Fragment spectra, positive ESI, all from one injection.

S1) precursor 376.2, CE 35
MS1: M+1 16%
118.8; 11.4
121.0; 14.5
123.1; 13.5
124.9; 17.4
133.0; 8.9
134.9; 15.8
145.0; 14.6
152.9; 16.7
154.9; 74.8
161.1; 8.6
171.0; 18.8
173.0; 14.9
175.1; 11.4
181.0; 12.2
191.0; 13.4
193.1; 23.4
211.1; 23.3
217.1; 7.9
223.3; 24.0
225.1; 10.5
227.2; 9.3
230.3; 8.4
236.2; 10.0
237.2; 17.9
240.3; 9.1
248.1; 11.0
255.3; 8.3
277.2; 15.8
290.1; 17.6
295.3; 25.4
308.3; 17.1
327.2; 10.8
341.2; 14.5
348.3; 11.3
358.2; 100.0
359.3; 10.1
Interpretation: Ion formula probably C18H34NO7+. The call may need more than this one scan. Retention 70.3 min.

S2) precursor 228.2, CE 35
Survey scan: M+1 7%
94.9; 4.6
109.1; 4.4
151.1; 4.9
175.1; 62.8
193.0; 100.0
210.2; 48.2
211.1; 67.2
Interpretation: Ion formula probably C13H26NO2+. The call may need more than this one scan. Retention 70.4 min.

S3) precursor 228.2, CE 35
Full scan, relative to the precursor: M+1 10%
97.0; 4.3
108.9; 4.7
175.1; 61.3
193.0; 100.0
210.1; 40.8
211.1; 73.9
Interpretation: Ion formula probably C13H26NO2+. The call may need more than this one scan. Retention 70.4 min.

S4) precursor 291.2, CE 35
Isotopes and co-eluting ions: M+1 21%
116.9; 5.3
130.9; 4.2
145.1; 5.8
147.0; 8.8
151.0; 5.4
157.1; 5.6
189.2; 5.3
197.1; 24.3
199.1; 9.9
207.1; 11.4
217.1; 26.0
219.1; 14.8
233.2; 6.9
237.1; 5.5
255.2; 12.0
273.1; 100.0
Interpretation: Ion formula probably C18H27O3+. The call may need more than this one scan. Retention 70.5 min.

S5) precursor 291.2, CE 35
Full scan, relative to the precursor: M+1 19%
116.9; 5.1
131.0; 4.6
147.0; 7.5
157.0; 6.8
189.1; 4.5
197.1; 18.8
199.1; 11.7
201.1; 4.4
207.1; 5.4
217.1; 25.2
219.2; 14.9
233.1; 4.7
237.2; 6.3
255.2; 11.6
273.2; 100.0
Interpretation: Ion formula probably C18H27O3+. The call may need more than this one scan. Retention 70.6 min.

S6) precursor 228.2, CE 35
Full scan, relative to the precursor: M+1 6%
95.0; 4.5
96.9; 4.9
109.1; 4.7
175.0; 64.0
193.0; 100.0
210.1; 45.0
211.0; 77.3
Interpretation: Ion formula probably C13H26NO2+. The call may need more than this one scan. Retention 70.9 min.

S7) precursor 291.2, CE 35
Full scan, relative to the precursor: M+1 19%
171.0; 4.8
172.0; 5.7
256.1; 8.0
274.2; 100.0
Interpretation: Ion formula probably C18H27O3+. The call may need more than this one scan. Retention 70.9 min.

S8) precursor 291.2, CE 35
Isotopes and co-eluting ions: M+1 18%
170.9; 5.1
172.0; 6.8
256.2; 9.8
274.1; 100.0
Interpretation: Ion formula probably C18H27O3+. The call may need more than this one scan. Retention 71.0 min.

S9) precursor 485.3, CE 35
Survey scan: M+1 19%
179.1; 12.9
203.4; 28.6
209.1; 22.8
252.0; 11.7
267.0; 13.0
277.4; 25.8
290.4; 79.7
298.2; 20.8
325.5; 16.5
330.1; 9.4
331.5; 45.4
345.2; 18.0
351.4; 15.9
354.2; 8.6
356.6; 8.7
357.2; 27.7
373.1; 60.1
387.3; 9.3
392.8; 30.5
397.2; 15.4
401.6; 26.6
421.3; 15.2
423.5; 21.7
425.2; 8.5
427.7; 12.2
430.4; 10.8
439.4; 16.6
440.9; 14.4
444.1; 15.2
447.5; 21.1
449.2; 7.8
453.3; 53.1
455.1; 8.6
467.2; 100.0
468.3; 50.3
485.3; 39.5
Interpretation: Ion formula probably C22H46O9P+. The call may need more than this one scan. Retention 71.1 min.

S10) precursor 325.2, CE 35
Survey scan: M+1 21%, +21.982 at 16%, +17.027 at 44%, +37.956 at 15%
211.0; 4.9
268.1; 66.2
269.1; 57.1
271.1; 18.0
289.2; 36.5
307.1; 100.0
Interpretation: Ion formula probably C18H29O5+. The call may need more than this one scan. Retention 71.3 min.

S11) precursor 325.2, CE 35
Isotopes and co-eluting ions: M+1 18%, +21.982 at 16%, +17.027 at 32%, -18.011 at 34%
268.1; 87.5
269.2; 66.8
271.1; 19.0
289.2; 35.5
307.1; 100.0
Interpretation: Ion formula probably C18H29O5+. The call may need more than this one scan. Retention 71.3 min.

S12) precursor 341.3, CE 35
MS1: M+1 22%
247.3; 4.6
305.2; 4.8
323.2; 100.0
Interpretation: Ion formula probably C23H33O2+. The call may need more than this one scan. Retention 71.5 min.

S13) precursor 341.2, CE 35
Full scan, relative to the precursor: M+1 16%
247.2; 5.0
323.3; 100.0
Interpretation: Ion formula probably C23H33O2+. The call may need more than this one scan. Retention 71.5 min.

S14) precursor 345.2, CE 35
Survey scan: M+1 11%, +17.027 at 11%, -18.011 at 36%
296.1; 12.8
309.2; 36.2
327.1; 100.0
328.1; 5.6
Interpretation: Ion formula probably C18H33O6+. The call may need more than this one scan. Retention 71.6 min.

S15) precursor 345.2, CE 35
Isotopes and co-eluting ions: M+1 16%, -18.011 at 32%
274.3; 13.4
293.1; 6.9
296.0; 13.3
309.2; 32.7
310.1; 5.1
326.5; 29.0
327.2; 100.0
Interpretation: Ion formula probably C18H33O6+. The call may need more than this one scan. Retention 71.6 min.

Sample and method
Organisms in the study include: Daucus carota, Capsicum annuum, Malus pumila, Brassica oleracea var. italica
Instrument: LTQ-FT (Thermo Fisher Scientific)
Run details: isolate: KDRI2022_SE62_KP006; organism: Solanum melongena; tissue: fruit
Study: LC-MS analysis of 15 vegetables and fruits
